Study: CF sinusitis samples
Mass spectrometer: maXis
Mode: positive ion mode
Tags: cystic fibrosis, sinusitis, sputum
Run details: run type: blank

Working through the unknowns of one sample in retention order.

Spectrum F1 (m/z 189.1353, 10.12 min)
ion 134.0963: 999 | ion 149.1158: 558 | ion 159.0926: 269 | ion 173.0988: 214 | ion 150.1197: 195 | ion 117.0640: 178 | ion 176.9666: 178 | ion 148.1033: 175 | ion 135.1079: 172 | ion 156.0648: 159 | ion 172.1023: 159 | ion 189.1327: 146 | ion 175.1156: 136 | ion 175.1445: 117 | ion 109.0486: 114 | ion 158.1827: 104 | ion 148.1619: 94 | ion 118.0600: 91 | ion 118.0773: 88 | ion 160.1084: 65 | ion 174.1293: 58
Not annotated.

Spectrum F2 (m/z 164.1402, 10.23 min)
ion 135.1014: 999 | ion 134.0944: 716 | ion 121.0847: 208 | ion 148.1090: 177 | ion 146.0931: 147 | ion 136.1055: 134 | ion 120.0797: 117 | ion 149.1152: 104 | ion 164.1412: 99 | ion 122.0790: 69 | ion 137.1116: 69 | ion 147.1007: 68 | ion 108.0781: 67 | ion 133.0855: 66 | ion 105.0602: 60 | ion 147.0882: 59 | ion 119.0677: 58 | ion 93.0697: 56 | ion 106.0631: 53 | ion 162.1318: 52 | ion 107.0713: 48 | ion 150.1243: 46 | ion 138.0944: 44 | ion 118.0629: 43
Not annotated.

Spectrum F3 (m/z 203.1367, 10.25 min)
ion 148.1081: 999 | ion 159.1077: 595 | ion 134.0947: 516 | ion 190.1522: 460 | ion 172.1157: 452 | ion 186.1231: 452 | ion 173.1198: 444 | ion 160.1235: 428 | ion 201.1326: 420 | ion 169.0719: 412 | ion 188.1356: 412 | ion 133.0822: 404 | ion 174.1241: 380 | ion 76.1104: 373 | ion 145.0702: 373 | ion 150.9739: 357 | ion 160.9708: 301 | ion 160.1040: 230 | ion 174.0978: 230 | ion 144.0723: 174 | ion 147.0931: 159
Not annotated.

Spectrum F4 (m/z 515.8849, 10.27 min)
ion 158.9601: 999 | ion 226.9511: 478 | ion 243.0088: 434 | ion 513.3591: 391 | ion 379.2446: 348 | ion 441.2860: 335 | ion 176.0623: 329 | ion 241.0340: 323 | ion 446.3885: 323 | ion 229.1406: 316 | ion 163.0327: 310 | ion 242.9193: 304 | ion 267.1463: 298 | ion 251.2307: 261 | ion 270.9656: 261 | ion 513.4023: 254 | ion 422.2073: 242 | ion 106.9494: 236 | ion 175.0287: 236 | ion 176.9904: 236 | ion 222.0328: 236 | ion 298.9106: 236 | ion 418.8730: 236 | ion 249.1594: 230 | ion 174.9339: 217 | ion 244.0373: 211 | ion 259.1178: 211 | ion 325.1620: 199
Candidate ion formulas, none certain: C11H9BrN3O12P2+ (43% of fragment height). The first would be C11H8BrN3O12P2 as [M+H]+. Assuming C11H9BrN3O12P2+: fragments: 244.0373 C11H6N3O4+, 243.0088 C8H9N2O3P2+, 222.0328 C10H9NO3P+, 158.9601 C3N2O4P+, 106.9494 C2H4Br+.

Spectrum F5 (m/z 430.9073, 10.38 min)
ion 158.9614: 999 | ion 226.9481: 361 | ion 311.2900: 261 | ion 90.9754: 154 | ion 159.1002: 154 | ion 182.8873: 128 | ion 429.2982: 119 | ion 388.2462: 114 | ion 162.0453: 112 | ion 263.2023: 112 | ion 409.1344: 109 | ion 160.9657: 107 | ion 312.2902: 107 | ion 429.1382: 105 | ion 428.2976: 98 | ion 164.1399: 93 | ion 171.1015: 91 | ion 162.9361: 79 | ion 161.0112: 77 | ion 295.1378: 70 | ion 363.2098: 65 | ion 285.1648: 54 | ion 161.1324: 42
Likely inorganic or metal-containing ion. This scan alone may not settle the call. Confidence 0.78.

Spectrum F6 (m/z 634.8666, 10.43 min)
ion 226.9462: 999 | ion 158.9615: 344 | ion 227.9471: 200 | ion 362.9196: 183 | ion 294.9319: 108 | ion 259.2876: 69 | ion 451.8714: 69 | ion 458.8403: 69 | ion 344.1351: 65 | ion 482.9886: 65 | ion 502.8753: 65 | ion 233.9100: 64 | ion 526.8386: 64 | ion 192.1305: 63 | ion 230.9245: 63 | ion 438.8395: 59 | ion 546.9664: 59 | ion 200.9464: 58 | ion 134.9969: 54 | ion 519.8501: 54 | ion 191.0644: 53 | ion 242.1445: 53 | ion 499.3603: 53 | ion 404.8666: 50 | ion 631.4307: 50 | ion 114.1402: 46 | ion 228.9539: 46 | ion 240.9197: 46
Likely inorganic or metal-containing ion. Confidence 0.65.

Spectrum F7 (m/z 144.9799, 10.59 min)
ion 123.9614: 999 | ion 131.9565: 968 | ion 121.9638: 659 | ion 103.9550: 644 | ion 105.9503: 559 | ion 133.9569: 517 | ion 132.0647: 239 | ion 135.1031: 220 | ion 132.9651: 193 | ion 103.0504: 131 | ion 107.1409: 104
Likely inorganic or metal-containing ion. Confidence 0.80.

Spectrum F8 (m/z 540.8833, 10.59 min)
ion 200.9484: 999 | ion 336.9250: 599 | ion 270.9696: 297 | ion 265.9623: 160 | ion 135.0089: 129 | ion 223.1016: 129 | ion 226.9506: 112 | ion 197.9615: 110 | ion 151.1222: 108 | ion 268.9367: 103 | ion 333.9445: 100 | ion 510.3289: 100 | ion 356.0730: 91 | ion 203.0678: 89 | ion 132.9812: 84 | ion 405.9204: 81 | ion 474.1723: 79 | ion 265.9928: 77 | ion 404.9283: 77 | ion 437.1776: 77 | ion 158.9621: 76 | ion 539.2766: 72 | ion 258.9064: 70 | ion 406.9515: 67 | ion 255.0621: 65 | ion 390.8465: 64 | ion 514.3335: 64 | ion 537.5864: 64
Likely inorganic or metal-containing ion. Confidence 0.65.
